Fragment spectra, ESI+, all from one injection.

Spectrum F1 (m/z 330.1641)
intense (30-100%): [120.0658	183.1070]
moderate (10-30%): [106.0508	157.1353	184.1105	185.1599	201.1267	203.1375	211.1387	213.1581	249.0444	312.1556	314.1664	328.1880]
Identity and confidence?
Best ion formula, uncertain: C14H24N3O6+. This scan alone may not settle the call. Elutes at 1.3 min.

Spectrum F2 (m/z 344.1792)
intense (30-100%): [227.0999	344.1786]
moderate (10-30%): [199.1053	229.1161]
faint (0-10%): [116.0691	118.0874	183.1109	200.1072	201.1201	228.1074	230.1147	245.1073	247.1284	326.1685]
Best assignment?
Tentatively Pro-Glu-Val, CC(C)C(NC(=O)C(CCC(=O)O)NC(=O)C1CCCN1)C(=O)O or a related isomer (C15H25N3O6, [M+H]+). Likely class: Carboxylic acids and derivatives. Elutes at 0.9 min.
Structure candidates for C15H25N3O6 [M+H]+, most likely first: Pro-Glu-Val, CC(C)C(NC(=O)C(CCC(=O)O)NC(=O)C1CCCN1)C(=O)O, p=0.62; other, p=0.38

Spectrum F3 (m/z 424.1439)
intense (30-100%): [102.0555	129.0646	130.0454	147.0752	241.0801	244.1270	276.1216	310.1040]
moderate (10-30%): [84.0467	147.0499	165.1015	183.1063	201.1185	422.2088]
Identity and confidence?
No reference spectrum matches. No confident formula. By mass alone: 102.0555 C4H8NO2+. Elutes at 1.3 min.

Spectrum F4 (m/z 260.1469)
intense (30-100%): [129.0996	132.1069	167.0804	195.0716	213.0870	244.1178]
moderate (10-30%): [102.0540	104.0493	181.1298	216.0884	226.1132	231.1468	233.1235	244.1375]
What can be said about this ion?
Best ion formula, uncertain: C12H22NO5+. This scan alone may not settle the call. Much of the strong signal is not assigned to this ion. Elutes at 1.2 min.

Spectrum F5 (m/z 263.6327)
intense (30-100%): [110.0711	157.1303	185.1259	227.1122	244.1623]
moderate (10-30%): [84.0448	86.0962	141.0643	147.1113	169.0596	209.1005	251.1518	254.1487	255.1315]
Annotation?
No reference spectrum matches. No confident formula. Elutes at 0.8 min.

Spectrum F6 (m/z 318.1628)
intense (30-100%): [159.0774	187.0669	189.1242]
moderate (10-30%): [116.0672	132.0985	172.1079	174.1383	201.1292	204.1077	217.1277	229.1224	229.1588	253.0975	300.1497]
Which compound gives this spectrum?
Best ion formula, uncertain: C13H24N3O6+. This scan alone may not settle the call. Elutes at 1.2 min.

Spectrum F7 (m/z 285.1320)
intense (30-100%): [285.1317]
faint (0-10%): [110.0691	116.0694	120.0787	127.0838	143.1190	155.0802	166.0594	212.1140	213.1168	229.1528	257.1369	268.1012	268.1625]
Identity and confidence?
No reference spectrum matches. No confident formula. Losses from the precursor: CO to 257.1369. By mass alone: 116.0694 C5H10NO2+. Elutes at 1.0 min.

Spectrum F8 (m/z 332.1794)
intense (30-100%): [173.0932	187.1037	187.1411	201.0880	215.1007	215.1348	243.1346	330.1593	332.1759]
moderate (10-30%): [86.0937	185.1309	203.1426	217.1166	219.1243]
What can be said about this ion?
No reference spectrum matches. No confident formula. Elutes at 1.4 min.

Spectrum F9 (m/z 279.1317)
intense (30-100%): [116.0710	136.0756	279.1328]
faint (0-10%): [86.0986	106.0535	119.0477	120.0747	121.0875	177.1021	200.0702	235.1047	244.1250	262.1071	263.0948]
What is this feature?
Tentatively tyrosyl-proline, NC(Cc1ccc(O)cc1)C(=O)N1CCCC1C(=O)O or a related isomer (C14H18N2O4, [M+H]+). Likely class: Carboxylic acids and derivatives. Elutes at 0.9 min.
Structure candidates for C14H18N2O4 [M+H]+, most likely first: tyrosyl-proline, NC(Cc1ccc(O)cc1)C(=O)N1CCCC1C(=O)O, p=0.43; other, p=0.57

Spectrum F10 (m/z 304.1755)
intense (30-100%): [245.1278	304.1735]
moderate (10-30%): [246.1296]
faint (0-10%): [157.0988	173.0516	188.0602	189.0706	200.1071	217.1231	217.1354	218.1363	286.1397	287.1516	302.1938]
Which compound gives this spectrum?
Tentatively N=C(N)NCCCC1NC(=O)C(Cc2ccccc2)NC1=O or a related isomer (C15H21N5O2, [M+H]+). Likely class: Carboxylic acids and derivatives. This scan alone may not settle the call. Elutes at 1.1 min.
Structure candidates for C15H21N5O2 [M+H]+, most likely first: N=C(N)NCCCC1NC(=O)C(Cc2ccccc2)NC1=O, p=0.69; other, p=0.31

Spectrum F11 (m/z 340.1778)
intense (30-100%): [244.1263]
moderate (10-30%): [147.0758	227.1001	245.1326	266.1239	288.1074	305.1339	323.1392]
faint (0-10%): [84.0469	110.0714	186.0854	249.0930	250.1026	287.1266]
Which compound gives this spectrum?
Best ion formula, uncertain: C18H22N5O2+. This scan alone may not settle the call. Much of the strong signal is not assigned to this ion. Elutes at 1.1 min.

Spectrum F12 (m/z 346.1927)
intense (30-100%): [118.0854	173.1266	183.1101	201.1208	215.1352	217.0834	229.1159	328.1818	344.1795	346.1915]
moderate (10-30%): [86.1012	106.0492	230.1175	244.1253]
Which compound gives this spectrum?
C15H28N3O6+; most likely C15H27N3O6 as [M+H]+. No structure assigned. Elutes at 1.2 min.
Structure candidates for C15H27N3O6 [M+H]+, most likely first: Glu-Val-Val, CC(C)C(NC(=O)C(NC(=O)C(N)CCC(=O)O)C(C)C)C(=O)O, p=0.36; other, p=0.64

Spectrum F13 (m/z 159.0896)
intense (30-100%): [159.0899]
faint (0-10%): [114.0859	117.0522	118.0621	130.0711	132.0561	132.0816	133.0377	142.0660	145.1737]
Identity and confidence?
Best ion formula, uncertain: C10H11N2+. This scan alone may not settle the call. Elutes at 1.0 min.
Structure candidates for C10H10N2 [M+H]+, most likely first: 1,2,3,4-tetrahydropyrrolo[2,3-b]indole, c1ccc2c3c([nH]c2c1)NCC3, p=0.12; other, p=0.88

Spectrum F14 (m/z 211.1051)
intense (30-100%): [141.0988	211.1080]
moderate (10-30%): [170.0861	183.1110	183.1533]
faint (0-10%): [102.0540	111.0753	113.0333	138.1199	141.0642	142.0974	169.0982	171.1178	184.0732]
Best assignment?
Best ion formula, uncertain: C10H15N2O3+. This scan alone may not settle the call. Elutes at 1.3 min.

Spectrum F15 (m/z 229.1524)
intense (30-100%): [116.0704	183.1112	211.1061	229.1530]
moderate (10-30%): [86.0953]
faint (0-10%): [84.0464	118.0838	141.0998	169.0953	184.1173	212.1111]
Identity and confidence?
C11H21N2O3+; most likely C11H20N2O3 as [M+H]+. No structure assigned. Likely class: Carboxylic acids and derivatives. This scan alone may not settle the call. Elutes at 1.3 min.
Structure candidates for C11H20N2O3 [M+H]+, most likely first: Leucylproline, CC(C)CC(N)C(=O)N1CCCC1C(=O)O, p=0.25; H-Ile-Pro-OH, CCC(C)C(N)C(=O)N1CCCC1C(=O)O, p=0.12; other, p=0.63

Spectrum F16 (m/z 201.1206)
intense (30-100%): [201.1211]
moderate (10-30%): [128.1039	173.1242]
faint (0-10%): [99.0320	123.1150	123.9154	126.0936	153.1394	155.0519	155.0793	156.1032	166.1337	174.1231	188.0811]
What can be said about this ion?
Ion formula C9H17N2O3+; adduct and structure open. This scan alone may not settle the call. Elutes at 1.3 min.

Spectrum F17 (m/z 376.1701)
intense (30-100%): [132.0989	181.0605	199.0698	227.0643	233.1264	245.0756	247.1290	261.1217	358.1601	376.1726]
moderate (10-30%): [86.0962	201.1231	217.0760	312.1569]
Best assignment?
C15H26N3O8+; most likely C15H25N3O8 as [M+H]+. No structure assigned. This scan alone may not settle the call. Elutes at 1.1 min.

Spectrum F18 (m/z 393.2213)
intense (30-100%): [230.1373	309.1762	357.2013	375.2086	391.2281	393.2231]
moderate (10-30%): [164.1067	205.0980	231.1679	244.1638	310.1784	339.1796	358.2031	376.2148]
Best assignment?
Best ion formula, uncertain: C17H33N2O8+. This scan alone may not settle the call. Elutes at 1.0 min.

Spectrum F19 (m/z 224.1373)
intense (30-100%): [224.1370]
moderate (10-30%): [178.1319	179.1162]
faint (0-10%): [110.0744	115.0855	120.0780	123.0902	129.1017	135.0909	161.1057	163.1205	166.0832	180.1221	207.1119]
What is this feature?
C11H18N3O2+; most likely C11H17N3O2 as [M+H]+. No structure assigned. Likely class: Carboxylic acids and derivatives. Elutes at 0.9 min.

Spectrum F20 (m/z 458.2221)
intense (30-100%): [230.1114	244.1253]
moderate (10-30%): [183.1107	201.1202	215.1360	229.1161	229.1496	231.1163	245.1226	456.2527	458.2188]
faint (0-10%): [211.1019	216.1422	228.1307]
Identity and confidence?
C19H32N5O8+; most likely C19H31N5O8 as [M+H]+. No structure assigned. Elutes at 1.3 min.
Structure candidates for C19H31N5O8 [M+H]+, most likely first: CC(C)C(NC(=O)C(N)CCC(=O)O)C(=O)N1CCCC1C(=O)NC(CC(N)=O)C(=O)O (in silico), p=0.16; other, p=0.84

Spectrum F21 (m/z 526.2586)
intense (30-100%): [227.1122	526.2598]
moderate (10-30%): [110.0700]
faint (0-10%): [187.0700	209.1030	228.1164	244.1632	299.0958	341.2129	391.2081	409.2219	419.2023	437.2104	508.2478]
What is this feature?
Assigned ions: 508.2478 C22H34N7O7+, 437.2104 C19H29N6O6+, 110.0700 C5H8N3+. Tentatively CC(C)CC(NC(=O)CNC(=O)C(N)CCC(=O)O)C(=O)NC(Cc1cnc[nH]1)C(=O)NC(C)C(=O)O or a related isomer (C22H35N7O8, [M+H]+). Likely class: Polypeptides. Elutes at 0.9 min.
Structure candidates for C22H35N7O8 [M+H]+, most likely first: CC(C)CC(NC(=O)CNC(=O)C(N)CCC(=O)O)C(=O)NC(Cc1cnc[nH]1)C(=O)NC(C)C(=O)O, p=0.24; CCC(C)C(NC(=O)CNC(=O)C(N)CCC(=O)O)C(=O)NC(Cc1cnc[nH]1)C(=O)NC(C)C(=O)O (in silico), p=0.03; other, p=0.73

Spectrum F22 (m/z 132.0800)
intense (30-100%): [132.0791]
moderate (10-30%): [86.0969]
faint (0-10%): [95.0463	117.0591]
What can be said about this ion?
Ion formula C9H10N+; adduct and structure open. This scan alone may not settle the call. Elutes at 1.2 min.

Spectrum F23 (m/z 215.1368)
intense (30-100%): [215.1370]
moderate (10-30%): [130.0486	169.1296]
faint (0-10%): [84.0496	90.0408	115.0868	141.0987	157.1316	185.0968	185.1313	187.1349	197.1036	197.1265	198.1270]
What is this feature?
C10H19N2O3+; most likely C10H18N2O3 as [M+H]+. No structure assigned. This scan alone may not settle the call. Elutes at 1.0 min.

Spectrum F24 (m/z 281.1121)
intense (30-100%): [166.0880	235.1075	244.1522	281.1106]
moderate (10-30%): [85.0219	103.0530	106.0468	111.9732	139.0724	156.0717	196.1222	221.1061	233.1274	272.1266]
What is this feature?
Ion formula C13H17N2O5+; adduct and structure open. This scan alone may not settle the call. Elutes at 1.3 min.

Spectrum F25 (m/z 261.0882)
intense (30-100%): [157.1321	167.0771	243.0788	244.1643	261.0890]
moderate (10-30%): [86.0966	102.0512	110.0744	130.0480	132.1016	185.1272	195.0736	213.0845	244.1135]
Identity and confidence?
Best ion formula, uncertain: C10H17N2O4S+. This scan alone may not settle the call. Elutes at 1.3 min.

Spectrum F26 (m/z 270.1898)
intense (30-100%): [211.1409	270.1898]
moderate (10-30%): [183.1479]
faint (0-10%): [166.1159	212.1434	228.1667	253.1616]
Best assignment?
Tentatively cyclo(L-Leu-Arg), CC(C)CC1NC(=O)C(CCCNC(=N)N)NC1=O or a related isomer (C12H23N5O2, [M+H]+). Likely class: Carboxylic acids and derivatives. Elutes at 1.0 min.
Structure candidates for C12H23N5O2 [M+H]+, most likely first: cyclo(L-Leu-Arg), CC(C)CC1NC(=O)C(CCCNC(=N)N)NC1=O, p=0.36; CCC(C)C1NC(=O)C(CCCNC(=N)N)NC1=O (in silico), p=0.08; other, p=0.56

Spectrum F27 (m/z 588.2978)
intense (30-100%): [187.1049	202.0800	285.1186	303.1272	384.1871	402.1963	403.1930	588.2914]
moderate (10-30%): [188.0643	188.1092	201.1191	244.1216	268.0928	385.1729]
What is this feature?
Best ion formula, uncertain: C24H42N7O10+. Elutes at 1.2 min.

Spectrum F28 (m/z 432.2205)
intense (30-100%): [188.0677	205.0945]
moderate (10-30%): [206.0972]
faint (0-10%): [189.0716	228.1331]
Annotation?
Tentatively CC(C)CC(NC(=O)C(N)CC(N)=O)C(=O)NC(Cc1c[nH]c2ccccc12)C(=O)O or a related isomer (C21H29N5O5, [M+H]+). Likely class: Polypeptides. Elutes at 1.0 min.
Structure candidates for C21H29N5O5 [M+H]+, most likely first: CC(C)CC(NC(=O)C(N)CC(N)=O)C(=O)NC(Cc1c[nH]c2ccccc12)C(=O)O, p=0.23; CCC(C)C(NC(=O)C(N)CC(N)=O)C(=O)NC(Cc1c[nH]c2ccccc12)C(=O)O, p=0.07; other, p=0.70

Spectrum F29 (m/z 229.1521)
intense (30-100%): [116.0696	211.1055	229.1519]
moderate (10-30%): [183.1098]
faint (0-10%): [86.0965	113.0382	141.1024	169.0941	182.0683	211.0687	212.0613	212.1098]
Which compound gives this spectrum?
Ion formula C11H21N2O3+; adduct and structure open. This scan alone may not settle the call. Elutes at 0.9 min.

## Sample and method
Source: Staphylococcus pasteuri
MS platform: maXis
This injection: extract: methanol; medium: Tryptic Soy Broth; material: bacterial culture supernatant extract; setting: healthy human skin isolate
Title: Staphylococcus healthy skin isolates
